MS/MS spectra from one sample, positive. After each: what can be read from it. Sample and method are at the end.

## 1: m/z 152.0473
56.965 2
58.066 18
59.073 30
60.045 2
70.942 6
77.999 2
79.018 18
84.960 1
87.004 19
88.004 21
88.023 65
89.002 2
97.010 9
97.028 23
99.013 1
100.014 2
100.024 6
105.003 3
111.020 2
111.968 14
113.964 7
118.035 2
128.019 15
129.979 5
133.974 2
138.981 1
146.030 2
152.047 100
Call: Best ion formula, uncertain: C6H11KNO+. This ion alone may not settle the call. Elutes at 248 s.

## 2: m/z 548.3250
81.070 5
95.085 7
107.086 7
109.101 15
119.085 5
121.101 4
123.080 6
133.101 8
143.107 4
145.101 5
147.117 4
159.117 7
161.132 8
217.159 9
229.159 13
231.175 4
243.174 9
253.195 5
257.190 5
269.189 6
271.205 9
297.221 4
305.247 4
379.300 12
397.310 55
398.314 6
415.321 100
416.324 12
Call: Likely formula C27H46O8S ([M+NH4]+, ion C27H50NO8S+). Elutes at 255 s.

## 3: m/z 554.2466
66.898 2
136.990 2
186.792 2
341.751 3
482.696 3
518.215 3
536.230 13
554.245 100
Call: Best ion formula, uncertain: C27H37N3NaO8+. This ion alone may not settle the call. Elutes at 251 s.

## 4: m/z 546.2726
76.039 26 = C2H6NO2+
85.065 5 = C5H9O+
95.085 4 = C7H11+
107.086 5 = C8H11+
110.071 9
133.101 5 = C10H13+
135.117 4 = C10H15+
145.102 4 = C11H13+
147.117 5 = C11H15+
156.077 12
158.081 18 = C7H12NO3+
159.117 10 = C12H15+
199.148 12 = C15H19+
209.133 25 = C16H17+
211.148 4 = C16H19+
213.164 11 = C16H21+
225.164 10 = C17H21+
227.144 17 = C16H19O+
227.180 9 = C17H23+
241.194 4
319.242 31 = C24H31+
320.244 5
337.252 66 = C24H33O+
338.256 6
412.284 100
413.287 13
430.296 21
431.300 4
Call: Ion formula C26H44NO9S+; adduct and structure open. Class: Steroids and steroid derivatives. Elutes at 242 s.

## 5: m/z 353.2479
81.070 4 = C6H9+
86.006 3
93.070 3 = C7H9+
95.086 4 = C7H11+
123.081 4 = C8H11O+
124.076 3
125.096 4 = C8H13O+
132.011 31
145.101 5 = C11H13+
157.101 3 = C12H13+
159.118 4 = C12H15+
169.100 4 = C13H13+
173.132 4 = C13H17+
183.116 9 = C14H15+
185.132 3 = C14H17+
193.068 4
197.132 4 = C15H17+
211.149 10 = C16H19+
217.159 12 = C15H21O+
243.173 4
271.170 4 = C18H23O2+ (C6H10 lost)
277.194 3
281.278 3
282.118 3
294.243 5
317.228 4 = C24H29+ (2 H2O lost)
335.237 28 = C24H31O+ (H2O lost)
353.248 100 = C24H33O2+ (precursor)
Call: Best ion formula, uncertain: C24H33O2+. May be an in-source fragment. Elutes at 254 s.

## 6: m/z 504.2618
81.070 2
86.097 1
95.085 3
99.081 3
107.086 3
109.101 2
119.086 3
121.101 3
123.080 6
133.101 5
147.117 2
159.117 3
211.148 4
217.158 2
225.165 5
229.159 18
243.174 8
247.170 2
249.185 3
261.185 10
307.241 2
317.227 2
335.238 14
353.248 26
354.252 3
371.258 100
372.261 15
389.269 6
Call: Ion formula C24H42NO8S+; adduct and structure open. Elutes at 246 s.

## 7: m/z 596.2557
85.065 5 = C5H9O+
95.085 7 = C7H11+
107.086 8 = C8H11+
121.101 6 = C9H13+
122.071 22
126.022 73 = C2H8NO3S+
131.085 5 = C10H11+
133.101 5 = C10H13+
145.101 8 = C11H13+
149.082 6
157.101 7 = C12H13+
159.117 13 = C12H15+
185.132 6 = C14H17+
199.148 17 = C15H19+
208.064 24 = C7H14NO4S+
209.133 28 = C16H17+
211.148 7 = C16H19+
213.164 14 = C16H21+
225.164 6 = C17H21+
227.143 24 = C16H19O+
227.179 10 = C17H23+
241.195 7 = C18H25+
319.242 36 = C24H31+
337.252 70 = C24H33O+
338.256 9
462.267 100
463.270 16
480.278 13
Call: Ion formula C26H46NO10S2+; adduct and structure open. Class: Steroids and steroid derivatives. Elutes at 242 s.

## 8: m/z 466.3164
76.040 100 = C2H6NO2+
81.070 14 = C6H9+
85.065 19 = C5H9O+
95.086 20 = C7H11+
105.070 17 = C8H9+
107.086 14 = C8H11+
119.086 14 = C9H11+
133.102 18 = C10H13+
139.050 15
145.101 14 = C11H13+
147.117 25 = C11H15+
158.082 33 = C7H12NO3+
159.117 40 = C12H15+
161.133 45 = C12H17+
173.132 21 = C13H17+
175.148 14 = C13H19+
185.132 17 = C14H17+
199.148 23 = C15H19+
209.132 21 = C16H17+
213.165 24 = C16H21+
223.149 14 = C17H19+
227.179 15 = C17H23+
319.242 47 = C24H31+
337.252 81 = C24H33O+
338.255 18
355.263 21 = C24H35O2+
412.285 80 = C26H38NO3+ (3 H2O lost)
430.294 52 = C26H40NO4+ (2 H2O lost)
Call: Tentatively glycohyocholic acid, CC(CCC(=O)NCC(=O)O)C1CCC2C3C(O)C(O)C4CC(O)CCC4(C)C3CCC12C (C26H43NO6, [M+H]+). Class: Steroids and steroid derivatives. Elutes at 245 s.
Structure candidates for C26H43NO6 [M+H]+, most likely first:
- glycohyocholic acid, CC(CCC(=O)NCC(=O)O)C1CCC2C3C(O)C(O)C4CC(O)CCC4(C)C3CCC12C (0.68)
- other (0.32)

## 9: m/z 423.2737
77.006 7
81.070 13 = C6H9+
93.070 8 = C7H9+
94.032 15
95.049 8 = C6H7O+
107.085 10 = C8H11+
109.101 14 = C8H13+
135.117 10 = C10H15+
147.117 10 = C11H15+
159.117 10 = C12H15+
185.133 24 = C14H17+
229.143 13 = C12H21O4+
230.148 8
286.254 8
321.268 7
323.240 10
333.222 16 = C24H29O+ (H10O5 lost)
341.248 35 = C23H33O2+ (CH6O4 lost)
342.197 100
351.232 45 = C24H31O2+ (H8O4 lost)
353.248 8
357.244 15
369.241 70
370.250 7
371.263 7
387.252 82 = C24H35O4+ (2 H2O lost)
388.258 11
405.263 12 = C24H37O5+ (H2O lost)
Call: Likely formula C24H38O6 ([M+H]+, ion C24H39O6+). Elutes at 249 s.

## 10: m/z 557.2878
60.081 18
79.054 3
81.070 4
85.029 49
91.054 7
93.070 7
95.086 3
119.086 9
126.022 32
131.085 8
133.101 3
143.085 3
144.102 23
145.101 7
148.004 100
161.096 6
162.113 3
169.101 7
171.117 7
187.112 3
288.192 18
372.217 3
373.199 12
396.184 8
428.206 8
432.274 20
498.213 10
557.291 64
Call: By mass alone: 171.117 C13H15+, 169.101 C13H13+, 145.101 C11H13+, 144.102 C7H14NO2+, 131.085 C10H11+, 119.086 C9H11+, 93.070 C7H9+, 91.054 C7H7+, 85.029 C4H5O2+, 60.081 C3H10N+. No confident formula. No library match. Elutes at 250 s.

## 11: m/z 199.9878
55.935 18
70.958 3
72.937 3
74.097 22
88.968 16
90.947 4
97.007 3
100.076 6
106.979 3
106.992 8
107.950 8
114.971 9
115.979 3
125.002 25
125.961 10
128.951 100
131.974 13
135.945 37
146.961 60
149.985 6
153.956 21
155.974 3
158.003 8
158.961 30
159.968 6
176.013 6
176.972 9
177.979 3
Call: Likely inorganic or metal-containing ion. Elutes at 247 s.

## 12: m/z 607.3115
122.060 2
124.076 7 = C7H10NO+
140.068 2
180.102 100 = C10H14NO2+
181.106 2
222.927 2
301.153 16 = C14H23NO6+•
303.170 35 = C17H23N2O3+
314.055 2
317.151 2
359.159 14 = C19H23N2O5+
385.323 2
410.133 2
427.218 3
445.225 3
525.183 3
543.193 2
Call: Likely formula C33H42N4O7 ([M+H]+, ion C33H43N4O7+). Elutes at 247 s.

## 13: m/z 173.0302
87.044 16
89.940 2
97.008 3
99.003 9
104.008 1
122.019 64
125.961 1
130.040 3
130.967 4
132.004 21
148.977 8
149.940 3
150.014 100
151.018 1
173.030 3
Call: Likely inorganic or metal-containing ion. A better scan would help confirm this. Elutes at 252 s.

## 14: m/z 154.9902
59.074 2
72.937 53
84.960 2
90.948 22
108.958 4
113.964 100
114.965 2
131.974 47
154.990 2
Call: Likely inorganic or metal-containing ion. Elutes at 253 s.

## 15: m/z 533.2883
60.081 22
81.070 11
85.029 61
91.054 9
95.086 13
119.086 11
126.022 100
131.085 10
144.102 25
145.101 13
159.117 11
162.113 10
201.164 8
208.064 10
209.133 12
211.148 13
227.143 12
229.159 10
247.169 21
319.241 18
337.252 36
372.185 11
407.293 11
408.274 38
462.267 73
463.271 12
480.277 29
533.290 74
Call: By mass alone: 162.113 C7H16NO3+, 159.117 C12H15+, 145.101 C11H13+, 144.102 C7H14NO2+, 131.085 C10H11+, 119.086 C9H11+, 95.086 C7H11+, 91.054 C7H7+, 85.029 C4H5O2+, 81.070 C6H9+, 60.081 C3H10N+. No confident formula. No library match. Elutes at 243 s.

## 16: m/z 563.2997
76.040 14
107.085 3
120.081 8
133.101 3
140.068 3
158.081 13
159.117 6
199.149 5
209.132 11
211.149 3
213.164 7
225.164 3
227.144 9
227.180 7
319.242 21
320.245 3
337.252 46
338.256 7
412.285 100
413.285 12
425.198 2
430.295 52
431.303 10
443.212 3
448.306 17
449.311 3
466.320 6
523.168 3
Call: Ion formula C26H47N2O9S+; adduct and structure open. Elutes at 242 s.

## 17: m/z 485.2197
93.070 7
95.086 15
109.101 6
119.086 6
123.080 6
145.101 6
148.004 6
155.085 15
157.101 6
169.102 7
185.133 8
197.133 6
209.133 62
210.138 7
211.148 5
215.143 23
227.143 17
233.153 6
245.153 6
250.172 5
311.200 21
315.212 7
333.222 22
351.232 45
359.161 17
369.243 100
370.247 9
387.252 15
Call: Likely formula C24H36O8S ([M+H]+, ion C24H37O8S+). Elutes at 243 s.

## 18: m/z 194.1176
58.066 16 = C3H8N+
89.060 2
107.049 2 = C7H7O+ (C4H9NO lost)
111.968 2
116.968 1
135.044 55 = C8H7O2+ (C3H9N lost)
136.047 3
170.973 1
194.118 100 = C11H16NO2+ (precursor)
Call: Tentatively (4-carboxyphenyl)methyl-trimethylazanium, C[N+](C)(C)Cc1ccc(C(=O)O)cc1 (C11H16NO2, [M]+). Elutes at 251 s.
Structure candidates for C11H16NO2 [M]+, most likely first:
- (4-carboxyphenyl)methyl-trimethylazanium, C[N+](C)(C)Cc1ccc(C(=O)O)cc1 (0.58)
- (3-carboxyphenyl)methyl-trimethylazanium, C[N+](C)(C)Cc1cccc(C(=O)O)c1 (0.06)
- other (0.36)

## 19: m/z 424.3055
59.050 6 = C3H7O+
81.070 2
93.070 2
95.086 2
101.060 2
107.085 2
121.101 2
133.101 2
147.117 2
157.101 2
159.116 3
197.133 2
199.148 2
211.148 2
227.143 2
229.159 2
243.174 2
245.154 2
259.169 2
271.169 2
317.226 2
335.237 13 = C24H31O+ (H11NO4 lost)
353.248 34 = C24H33O2+ (H9NO3 lost)
354.252 5
371.258 100 = C24H35O3+ (2 H2O + NH3 lost)
372.262 14
389.269 3
424.307 5 = C24H42NO5+ (precursor)
Call: [M+NH4]+ of C24H38O5; probably 3-Dehydrocholic acid, CC(CCC(=O)O)C1CCC2C3C(O)CC4CC(=O)CCC4(C)C3CC(O)C12C or a near isomer. Class: Steroids and steroid derivatives. Elutes at 254 s.
Structure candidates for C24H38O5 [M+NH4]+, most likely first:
- 3-Dehydrocholic acid, CC(CCC(=O)O)C1CCC2C3C(O)CC4CC(=O)CCC4(C)C3CC(O)C12C (0.39)
- other (0.61)

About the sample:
Species: Mus musculus
Mass spectrometer: Q Exactive
Preparation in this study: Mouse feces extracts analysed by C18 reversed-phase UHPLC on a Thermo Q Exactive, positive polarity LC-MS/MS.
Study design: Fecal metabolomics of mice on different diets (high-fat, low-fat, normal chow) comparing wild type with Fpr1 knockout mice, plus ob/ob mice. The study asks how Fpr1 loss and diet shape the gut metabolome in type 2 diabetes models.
Sample metadata: material: feces; medium: high-fat diet
Project: SEED - Fpr1
MassIVE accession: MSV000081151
